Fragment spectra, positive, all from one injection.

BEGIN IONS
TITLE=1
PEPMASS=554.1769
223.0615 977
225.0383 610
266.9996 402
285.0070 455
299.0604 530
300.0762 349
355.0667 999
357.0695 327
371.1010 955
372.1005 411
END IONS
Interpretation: Likely siloxane background ion. (p = 0.95). It comes off at 403 s.

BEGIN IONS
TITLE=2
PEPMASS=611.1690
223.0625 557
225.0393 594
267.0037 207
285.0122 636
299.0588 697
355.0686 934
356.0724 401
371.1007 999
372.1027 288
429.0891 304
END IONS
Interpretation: Likely siloxane background ion. (p = 0.95). It comes off at 442 s.

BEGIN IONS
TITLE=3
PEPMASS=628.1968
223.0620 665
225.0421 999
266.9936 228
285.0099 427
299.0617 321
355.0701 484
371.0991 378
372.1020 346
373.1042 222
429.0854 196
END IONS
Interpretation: Likely siloxane background ion. (p = 0.95). It comes off at 442 s.

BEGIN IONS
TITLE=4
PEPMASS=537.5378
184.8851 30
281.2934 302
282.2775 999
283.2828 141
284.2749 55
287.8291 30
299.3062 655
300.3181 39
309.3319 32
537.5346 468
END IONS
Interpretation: Formula candidates: C34H69N2O2+ 0.25. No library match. It comes off at 444 s.

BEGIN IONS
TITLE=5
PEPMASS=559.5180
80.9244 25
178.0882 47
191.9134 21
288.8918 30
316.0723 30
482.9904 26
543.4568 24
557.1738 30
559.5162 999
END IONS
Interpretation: The ion is C34H68N2NaO2+. Another ion of the same compound would help confirm this. It comes off at 448 s.

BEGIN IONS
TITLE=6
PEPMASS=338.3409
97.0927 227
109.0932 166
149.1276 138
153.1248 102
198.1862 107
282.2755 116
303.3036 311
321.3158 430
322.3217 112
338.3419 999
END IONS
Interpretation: Ion formula probably C22H44NO+. It comes off at 466 s.

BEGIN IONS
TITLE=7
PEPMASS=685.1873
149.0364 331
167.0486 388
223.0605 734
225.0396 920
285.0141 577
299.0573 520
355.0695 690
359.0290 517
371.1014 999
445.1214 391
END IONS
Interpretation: Likely siloxane background ion. (p = 0.95). It comes off at 475 s.

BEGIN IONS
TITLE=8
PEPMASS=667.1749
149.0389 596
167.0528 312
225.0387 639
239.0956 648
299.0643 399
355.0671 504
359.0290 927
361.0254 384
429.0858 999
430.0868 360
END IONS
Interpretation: Likely siloxane background ion. This scan alone may not settle the call. (p = 0.93). It comes off at 476 s.

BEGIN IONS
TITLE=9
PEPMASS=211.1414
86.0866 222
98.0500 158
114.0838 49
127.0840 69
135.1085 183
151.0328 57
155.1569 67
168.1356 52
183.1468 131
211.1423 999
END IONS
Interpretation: Precursor loses CO to 183.1468, HNCO to 168.1356. Formula: undetermined. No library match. It comes off at 500 s.

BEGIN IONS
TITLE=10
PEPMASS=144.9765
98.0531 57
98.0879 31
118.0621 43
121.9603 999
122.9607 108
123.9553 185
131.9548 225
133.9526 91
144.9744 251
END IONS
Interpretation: Likely inorganic or metal-containing ion. (p = 0.80). It comes off at 507 s.

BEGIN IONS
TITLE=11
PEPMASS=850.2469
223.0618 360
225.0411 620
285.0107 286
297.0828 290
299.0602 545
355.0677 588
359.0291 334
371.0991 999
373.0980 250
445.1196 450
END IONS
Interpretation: Likely siloxane background ion. (p = 0.95). It comes off at 531 s.

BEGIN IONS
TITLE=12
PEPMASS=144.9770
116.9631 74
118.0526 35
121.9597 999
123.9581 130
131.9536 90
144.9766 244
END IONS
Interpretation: Likely inorganic or metal-containing ion. (p = 0.80). It comes off at 540 s.

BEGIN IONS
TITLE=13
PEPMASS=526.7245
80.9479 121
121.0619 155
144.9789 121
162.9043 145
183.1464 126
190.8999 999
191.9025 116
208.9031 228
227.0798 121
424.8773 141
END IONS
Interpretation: Likely inorganic or metal-containing ion. This scan alone may not settle the call. (p = 0.63). It comes off at 546 s.

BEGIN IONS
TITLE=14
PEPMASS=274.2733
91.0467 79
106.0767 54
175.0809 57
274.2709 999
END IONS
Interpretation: The ion is C16H36NO2+. This scan alone may not settle the call. It comes off at 547 s.

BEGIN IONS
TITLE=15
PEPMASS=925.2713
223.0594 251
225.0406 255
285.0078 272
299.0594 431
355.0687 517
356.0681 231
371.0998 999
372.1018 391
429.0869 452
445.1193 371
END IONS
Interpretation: Likely siloxane background ion. (p = 0.95). It comes off at 556 s.

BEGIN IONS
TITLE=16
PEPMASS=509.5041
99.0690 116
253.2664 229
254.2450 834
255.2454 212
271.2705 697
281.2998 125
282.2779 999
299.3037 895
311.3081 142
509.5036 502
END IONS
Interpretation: The ion is C32H65N2O2+. This scan alone may not settle the call. It comes off at 559 s.

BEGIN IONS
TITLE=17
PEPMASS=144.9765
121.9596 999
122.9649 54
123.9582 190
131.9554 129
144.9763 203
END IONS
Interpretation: Likely inorganic or metal-containing ion. (p = 0.80). It comes off at 569 s.

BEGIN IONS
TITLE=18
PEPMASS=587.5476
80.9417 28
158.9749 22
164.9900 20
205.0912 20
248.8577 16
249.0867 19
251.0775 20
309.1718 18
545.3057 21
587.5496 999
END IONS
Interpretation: The ion is C36H72N2NaO2+. Another ion of the same compound would help confirm this. It comes off at 570 s.

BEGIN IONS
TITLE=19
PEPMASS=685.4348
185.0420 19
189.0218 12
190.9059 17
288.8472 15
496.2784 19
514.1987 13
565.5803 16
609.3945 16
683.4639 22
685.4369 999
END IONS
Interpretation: The ion is C42H63NaO4P+. Another ion of the same compound would help confirm this. It comes off at 574 s.

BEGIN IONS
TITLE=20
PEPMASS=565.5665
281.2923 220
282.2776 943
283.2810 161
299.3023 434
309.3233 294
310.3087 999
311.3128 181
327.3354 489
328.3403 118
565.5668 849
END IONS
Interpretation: [M+H]+ of C36H72N2O2; probably N-[2-(hexadecanoylamino)ethyl]octadecanamide, CCCCCCCCCCCCCCCCCC(=O)NCCNC(=O)CCCCCCCCCCCCCCC or a near isomer. Class: Fatty Acyls. (p = 0.73). It comes off at 576 s.
Peak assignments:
  281.2923 C18H37N2+
  282.2776 C18H36NO+
  309.3233 C20H41N2+
  310.3087 C20H40NO+
  327.3354 C20H43N2O+
  565.5668 C36H73N2O2+ (precursor)
Structure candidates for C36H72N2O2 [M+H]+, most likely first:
  N-[2-(hexadecanoylamino)ethyl]octadecanamide, CCCCCCCCCCCCCCCCCC(=O)NCCNC(=O)CCCCCCCCCCCCCCC 73%
  something else 27%

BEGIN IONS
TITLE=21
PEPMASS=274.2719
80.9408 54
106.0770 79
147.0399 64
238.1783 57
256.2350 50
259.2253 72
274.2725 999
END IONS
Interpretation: Ion formula probably C16H36NO2+. This scan alone may not settle the call. It comes off at 580 s.

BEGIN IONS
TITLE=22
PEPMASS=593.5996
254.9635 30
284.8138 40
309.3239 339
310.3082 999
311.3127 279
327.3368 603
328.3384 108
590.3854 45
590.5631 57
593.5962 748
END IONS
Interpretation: Formula candidates: C38H77N2O2+ 0.91. If right, neutral C38H76N2O2, [M+H]+. If C38H77N2O2+: main product ions: 327.3368 C20H43N2O+, 310.3082 C20H40NO+, 309.3239 C20H41N2+. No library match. It comes off at 584 s.

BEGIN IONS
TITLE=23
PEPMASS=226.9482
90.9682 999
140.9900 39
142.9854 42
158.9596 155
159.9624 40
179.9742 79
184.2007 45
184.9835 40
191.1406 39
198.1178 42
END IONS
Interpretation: Ion formula probably C5H7O4S3+. This scan alone may not settle the call. It comes off at 595 s.

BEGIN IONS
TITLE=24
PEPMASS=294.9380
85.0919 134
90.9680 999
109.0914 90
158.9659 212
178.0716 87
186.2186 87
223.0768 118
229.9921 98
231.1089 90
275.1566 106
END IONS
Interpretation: Ion formula probably C6H8NaO6S3+. Another ion of the same compound would help confirm this. (p = 0.67). It comes off at 596 s.
Peak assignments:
  90.9680 C2H3S2+

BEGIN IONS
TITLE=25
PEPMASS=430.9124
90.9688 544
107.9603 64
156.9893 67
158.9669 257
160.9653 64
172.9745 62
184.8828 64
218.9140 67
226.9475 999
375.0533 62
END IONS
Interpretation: Likely inorganic or metal-containing ion. This scan alone may not settle the call. (p = 0.70). It comes off at 597 s.

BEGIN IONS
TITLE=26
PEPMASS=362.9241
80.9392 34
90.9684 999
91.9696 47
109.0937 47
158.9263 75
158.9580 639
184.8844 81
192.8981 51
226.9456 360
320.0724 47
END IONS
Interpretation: Likely inorganic or metal-containing ion. This scan alone may not settle the call. (p = 0.73). It comes off at 598 s.

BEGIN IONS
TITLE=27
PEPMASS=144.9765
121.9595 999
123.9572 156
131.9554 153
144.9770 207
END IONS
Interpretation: Likely inorganic or metal-containing ion. (p = 0.80). It comes off at 600 s.

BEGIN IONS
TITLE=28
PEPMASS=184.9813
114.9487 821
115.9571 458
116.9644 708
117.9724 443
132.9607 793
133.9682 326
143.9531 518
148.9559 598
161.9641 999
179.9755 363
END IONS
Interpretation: Likely inorganic or metal-containing ion. (p = 0.80). It comes off at 602 s.

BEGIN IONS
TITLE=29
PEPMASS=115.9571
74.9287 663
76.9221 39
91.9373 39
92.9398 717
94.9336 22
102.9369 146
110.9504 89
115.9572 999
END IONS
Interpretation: Likely inorganic or metal-containing ion. (p = 0.80). It comes off at 602 s.

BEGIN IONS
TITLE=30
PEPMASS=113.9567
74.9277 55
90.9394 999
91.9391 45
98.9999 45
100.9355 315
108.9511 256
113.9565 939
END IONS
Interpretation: Likely inorganic or metal-containing ion. (p = 0.80). It comes off at 605 s.

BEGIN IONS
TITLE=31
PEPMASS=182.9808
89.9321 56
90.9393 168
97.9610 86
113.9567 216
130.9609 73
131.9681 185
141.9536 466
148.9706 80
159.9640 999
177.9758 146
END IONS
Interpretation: Likely inorganic or metal-containing ion. (p = 0.80). It comes off at 605 s.

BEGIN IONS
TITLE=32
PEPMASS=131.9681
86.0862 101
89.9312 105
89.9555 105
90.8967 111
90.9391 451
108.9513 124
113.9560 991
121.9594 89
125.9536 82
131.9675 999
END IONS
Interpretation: Likely inorganic or metal-containing ion. (p = 0.80). It comes off at 608 s.

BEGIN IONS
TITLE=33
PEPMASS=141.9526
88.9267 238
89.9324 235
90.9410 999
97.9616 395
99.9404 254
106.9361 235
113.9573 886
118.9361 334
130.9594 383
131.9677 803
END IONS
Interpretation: Likely inorganic or metal-containing ion. (p = 0.80). It comes off at 609 s.

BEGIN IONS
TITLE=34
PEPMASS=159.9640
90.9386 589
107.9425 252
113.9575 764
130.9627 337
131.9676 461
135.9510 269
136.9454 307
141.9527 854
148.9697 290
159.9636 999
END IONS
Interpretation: Likely inorganic or metal-containing ion. This scan alone may not settle the call. (p = 0.60). It comes off at 614 s.

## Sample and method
Organism listed for the study: Homo sapiens
Mass spectrometer: maXis
This injection: setting: aerobic; method: C18 reverse phase, positive ESI, maXis Impact HD; extract: SPE, 100% methanol elution; material: culture supernatant; strain: Enterococcus faecalis TUSoD Ef11; medium: tryptic soy broth
Study: HMP cultures full set
